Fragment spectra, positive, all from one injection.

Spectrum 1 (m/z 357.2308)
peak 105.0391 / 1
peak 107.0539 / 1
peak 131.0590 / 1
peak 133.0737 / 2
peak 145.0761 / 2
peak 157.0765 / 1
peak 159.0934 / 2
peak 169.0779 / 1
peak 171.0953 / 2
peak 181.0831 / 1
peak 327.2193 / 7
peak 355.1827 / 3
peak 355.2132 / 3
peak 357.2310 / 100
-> Precursor loses CH2O to 327.2193. Fragments with one fitting formula: 157.0765 C10H9N2+, 145.0761 C9H9N2+. No formula scored well. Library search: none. RT 323 s.

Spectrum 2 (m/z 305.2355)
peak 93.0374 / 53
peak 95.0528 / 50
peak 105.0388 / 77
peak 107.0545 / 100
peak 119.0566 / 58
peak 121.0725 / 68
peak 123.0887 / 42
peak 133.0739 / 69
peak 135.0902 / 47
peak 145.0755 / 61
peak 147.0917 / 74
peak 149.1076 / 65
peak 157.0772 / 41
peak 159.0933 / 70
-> Fragments with one fitting formula: 149.1076 C9H13N2+. No formula scored well. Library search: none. RT 326 s.

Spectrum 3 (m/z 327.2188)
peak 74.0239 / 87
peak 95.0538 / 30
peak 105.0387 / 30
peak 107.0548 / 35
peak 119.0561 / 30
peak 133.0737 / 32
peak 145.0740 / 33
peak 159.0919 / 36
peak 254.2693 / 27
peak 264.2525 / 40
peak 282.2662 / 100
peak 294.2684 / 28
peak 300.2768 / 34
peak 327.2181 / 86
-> Fragments with one fitting formula: 74.0239 C2H4NO2+. No formula scored well. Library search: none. RT 309 s.

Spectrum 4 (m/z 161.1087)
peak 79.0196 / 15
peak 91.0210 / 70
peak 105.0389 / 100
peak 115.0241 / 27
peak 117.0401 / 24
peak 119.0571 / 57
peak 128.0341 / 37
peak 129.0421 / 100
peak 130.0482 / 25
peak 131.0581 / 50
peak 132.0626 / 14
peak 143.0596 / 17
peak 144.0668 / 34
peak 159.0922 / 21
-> No formula scored well. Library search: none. RT 324 s.

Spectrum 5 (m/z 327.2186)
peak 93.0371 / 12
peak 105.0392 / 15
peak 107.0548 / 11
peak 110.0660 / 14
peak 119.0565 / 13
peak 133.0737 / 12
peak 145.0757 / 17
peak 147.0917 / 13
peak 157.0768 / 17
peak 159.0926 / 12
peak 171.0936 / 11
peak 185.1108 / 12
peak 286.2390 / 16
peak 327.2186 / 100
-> Fragments with one fitting formula: 145.0757 C9H9N2+. No formula scored well. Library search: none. RT 313 s.

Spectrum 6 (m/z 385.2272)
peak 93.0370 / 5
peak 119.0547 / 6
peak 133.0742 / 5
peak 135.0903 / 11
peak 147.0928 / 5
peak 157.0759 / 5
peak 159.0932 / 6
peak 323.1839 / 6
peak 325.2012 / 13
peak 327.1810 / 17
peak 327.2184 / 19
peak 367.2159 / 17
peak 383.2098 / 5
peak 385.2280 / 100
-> Precursor loses H2O to 367.2159. Fragments with one fitting formula: 157.0759 C10H9N2+. No formula scored well. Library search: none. RT 311 s.

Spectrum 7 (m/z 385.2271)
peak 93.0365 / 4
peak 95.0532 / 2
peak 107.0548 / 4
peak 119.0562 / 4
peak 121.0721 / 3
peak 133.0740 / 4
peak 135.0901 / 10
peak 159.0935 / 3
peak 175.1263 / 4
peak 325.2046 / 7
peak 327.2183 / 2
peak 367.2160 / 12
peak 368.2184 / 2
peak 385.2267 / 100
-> Precursor loses H2O to 367.2160, C2H4O2 to 325.2046. No formula scored well. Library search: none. RT 307 s.

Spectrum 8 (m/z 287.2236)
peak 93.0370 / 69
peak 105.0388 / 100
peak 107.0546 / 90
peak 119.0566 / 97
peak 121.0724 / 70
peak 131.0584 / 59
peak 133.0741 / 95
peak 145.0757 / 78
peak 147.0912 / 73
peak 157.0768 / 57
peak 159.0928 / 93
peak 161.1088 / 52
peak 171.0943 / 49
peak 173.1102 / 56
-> Fragments with one fitting formula: 145.0757 C9H9N2+. No formula scored well. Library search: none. RT 304 s.

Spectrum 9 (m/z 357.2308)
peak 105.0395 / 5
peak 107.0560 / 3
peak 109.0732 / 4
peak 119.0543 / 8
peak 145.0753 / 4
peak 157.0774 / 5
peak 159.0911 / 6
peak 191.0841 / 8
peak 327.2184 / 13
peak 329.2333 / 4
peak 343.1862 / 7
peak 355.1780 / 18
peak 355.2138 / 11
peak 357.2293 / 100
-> Precursor loses CH2O to 327.2184. No formula scored well. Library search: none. RT 325 s.

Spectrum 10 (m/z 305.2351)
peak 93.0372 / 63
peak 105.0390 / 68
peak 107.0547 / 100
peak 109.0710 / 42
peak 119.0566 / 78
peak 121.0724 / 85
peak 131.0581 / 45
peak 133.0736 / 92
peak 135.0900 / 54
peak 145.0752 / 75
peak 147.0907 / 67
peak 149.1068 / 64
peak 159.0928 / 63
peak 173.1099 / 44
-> No formula scored well. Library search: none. RT 314 s.

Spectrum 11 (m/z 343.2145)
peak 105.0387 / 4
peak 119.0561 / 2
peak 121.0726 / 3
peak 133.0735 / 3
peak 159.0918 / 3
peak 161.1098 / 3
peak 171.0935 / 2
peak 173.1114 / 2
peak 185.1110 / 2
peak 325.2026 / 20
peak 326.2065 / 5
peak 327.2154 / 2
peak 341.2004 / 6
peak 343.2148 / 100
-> Precursor loses H2O to 325.2026. No formula scored well. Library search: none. RT 299 s.

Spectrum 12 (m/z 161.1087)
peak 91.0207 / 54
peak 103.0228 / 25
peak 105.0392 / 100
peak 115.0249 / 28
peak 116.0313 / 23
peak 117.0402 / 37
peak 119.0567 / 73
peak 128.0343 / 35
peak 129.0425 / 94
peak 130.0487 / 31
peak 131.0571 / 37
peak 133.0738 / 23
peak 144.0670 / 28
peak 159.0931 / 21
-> No formula scored well. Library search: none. RT 322 s.

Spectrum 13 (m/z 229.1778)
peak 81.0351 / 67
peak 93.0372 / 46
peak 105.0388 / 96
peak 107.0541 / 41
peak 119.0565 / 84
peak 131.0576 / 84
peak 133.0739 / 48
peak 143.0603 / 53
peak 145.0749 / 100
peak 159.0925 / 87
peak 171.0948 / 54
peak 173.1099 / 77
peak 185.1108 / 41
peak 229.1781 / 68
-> No formula scored well. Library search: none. RT 322 s.

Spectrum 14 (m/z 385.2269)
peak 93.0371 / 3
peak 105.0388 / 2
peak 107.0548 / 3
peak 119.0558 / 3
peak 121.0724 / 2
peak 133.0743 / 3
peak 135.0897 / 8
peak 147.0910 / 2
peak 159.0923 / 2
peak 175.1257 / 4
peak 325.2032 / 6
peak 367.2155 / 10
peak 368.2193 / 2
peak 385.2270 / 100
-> Precursor loses H2O to 367.2155. No formula scored well. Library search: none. RT 305 s.

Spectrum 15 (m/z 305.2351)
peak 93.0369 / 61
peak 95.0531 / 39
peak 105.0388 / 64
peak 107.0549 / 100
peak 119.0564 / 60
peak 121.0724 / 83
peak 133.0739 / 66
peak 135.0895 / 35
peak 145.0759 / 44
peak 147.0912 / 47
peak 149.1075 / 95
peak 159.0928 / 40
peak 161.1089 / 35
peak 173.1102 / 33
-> Fragments with one fitting formula: 149.1075 C9H13N2+, 145.0759 C9H9N2+. No formula scored well. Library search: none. RT 315 s.

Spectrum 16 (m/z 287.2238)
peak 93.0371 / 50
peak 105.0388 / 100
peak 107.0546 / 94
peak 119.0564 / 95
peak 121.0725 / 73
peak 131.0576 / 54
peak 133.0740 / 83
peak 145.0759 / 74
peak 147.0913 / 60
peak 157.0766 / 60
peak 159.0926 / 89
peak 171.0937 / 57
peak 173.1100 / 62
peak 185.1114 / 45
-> Fragments with one fitting formula: 145.0759 C9H9N2+. No formula scored well. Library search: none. RT 307 s.

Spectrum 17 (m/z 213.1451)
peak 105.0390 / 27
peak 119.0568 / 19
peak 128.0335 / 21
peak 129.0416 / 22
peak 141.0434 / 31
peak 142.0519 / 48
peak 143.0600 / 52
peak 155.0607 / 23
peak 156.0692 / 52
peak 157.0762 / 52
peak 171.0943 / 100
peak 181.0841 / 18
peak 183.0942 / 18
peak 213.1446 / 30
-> No formula scored well. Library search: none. RT 322 s.

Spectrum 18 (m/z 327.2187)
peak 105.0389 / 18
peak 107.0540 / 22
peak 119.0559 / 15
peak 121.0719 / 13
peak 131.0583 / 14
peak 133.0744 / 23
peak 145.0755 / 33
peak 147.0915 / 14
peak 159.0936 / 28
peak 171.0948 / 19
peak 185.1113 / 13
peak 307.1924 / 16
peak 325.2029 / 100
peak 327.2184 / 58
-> Fragments with one fitting formula: 145.0755 C9H9N2+. Formula candidates: C19H27N4O+, score 0.14. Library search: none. RT 300 s.

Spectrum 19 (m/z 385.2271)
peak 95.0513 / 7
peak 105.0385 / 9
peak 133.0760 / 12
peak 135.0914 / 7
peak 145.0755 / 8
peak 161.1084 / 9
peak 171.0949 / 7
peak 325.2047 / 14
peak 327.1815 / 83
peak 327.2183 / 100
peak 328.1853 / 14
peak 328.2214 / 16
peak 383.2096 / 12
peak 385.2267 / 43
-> Precursor loses C2H4O2 to 325.2047. Fragments with one fitting formula: 145.0755 C9H9N2+. No formula scored well. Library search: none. RT 312 s.

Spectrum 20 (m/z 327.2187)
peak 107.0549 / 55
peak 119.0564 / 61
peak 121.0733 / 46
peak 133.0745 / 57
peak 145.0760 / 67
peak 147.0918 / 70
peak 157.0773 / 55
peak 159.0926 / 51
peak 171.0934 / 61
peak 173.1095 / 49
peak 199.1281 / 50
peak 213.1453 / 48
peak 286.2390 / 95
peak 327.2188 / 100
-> Fragments with one fitting formula: 145.0760 C9H9N2+. No formula scored well. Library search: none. RT 304 s.

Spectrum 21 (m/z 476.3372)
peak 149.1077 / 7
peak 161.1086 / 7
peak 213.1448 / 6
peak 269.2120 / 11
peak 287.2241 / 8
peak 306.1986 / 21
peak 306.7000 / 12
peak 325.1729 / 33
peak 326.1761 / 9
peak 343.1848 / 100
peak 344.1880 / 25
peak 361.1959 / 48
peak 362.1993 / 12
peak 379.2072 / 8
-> Fragments with one fitting formula: 149.1077 C9H13N2+. No formula scored well. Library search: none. RT 321 s.

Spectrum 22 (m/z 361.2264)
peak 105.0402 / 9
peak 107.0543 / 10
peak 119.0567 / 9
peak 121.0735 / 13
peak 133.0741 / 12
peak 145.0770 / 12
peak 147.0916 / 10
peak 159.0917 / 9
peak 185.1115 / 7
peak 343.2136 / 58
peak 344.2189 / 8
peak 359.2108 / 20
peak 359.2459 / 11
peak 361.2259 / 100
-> No formula scored well. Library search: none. RT 313 s.

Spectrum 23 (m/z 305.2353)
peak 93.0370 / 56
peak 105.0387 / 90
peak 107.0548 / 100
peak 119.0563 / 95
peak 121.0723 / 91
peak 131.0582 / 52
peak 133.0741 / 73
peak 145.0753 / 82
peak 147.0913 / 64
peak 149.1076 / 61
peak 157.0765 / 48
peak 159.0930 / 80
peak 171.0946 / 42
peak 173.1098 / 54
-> Fragments with one fitting formula: 149.1076 C9H13N2+. No formula scored well. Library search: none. RT 301 s.

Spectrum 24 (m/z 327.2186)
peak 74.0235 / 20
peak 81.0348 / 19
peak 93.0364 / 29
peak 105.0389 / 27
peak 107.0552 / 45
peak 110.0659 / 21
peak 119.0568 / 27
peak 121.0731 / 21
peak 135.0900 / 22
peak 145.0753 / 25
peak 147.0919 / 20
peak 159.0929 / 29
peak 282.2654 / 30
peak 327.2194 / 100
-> Fragments with one fitting formula: 74.0235 C2H4NO2+. No formula scored well. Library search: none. RT 311 s.

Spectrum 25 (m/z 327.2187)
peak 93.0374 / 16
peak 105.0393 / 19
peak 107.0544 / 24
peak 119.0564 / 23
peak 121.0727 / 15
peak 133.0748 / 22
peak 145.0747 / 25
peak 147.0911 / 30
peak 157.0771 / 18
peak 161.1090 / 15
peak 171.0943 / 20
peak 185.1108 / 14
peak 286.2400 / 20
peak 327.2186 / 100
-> No formula scored well. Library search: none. RT 303 s.

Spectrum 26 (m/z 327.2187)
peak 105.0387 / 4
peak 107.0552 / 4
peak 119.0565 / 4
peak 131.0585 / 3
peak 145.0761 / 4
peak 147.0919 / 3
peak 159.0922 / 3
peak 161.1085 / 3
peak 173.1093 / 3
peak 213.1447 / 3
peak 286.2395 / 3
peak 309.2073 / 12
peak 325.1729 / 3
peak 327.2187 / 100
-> Precursor loses H2O to 309.2073. Fragments with one fitting formula: 145.0761 C9H9N2+. No formula scored well. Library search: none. RT 315 s.

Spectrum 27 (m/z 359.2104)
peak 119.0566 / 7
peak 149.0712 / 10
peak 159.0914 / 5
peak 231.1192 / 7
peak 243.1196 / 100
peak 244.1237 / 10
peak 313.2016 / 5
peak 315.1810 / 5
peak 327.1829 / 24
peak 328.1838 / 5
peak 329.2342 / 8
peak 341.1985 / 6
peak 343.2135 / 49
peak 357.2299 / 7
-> Precursor loses CH4O to 327.1829. No formula scored well. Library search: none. RT 300 s.

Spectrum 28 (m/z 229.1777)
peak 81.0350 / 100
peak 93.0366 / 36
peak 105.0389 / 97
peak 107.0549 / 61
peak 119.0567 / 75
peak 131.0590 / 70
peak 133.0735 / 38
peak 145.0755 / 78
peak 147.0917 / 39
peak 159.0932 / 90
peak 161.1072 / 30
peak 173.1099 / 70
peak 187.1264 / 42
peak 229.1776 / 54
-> No formula scored well. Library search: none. RT 323 s.

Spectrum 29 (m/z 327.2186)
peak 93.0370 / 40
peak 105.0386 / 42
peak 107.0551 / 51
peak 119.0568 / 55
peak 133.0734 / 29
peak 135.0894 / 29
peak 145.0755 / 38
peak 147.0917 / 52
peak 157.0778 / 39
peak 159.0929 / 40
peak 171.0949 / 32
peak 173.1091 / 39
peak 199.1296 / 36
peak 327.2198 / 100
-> Fragments with one fitting formula: 145.0755 C9H9N2+. No formula scored well. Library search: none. RT 301 s.

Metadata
Organism: Sarcophyton glaucum
MS platform: maXis
Extract: dichloromethane-methanol (1:1)
Method: C18 reverse phase, ESI positive, maXis
Setting: marine, 5-30 m depth
Material: soft coral, dried
Study: Indonesian Marine Soft Coral in Sabang Island 2020
Tags: Diterpenoid, Cembrane, Sabang Island
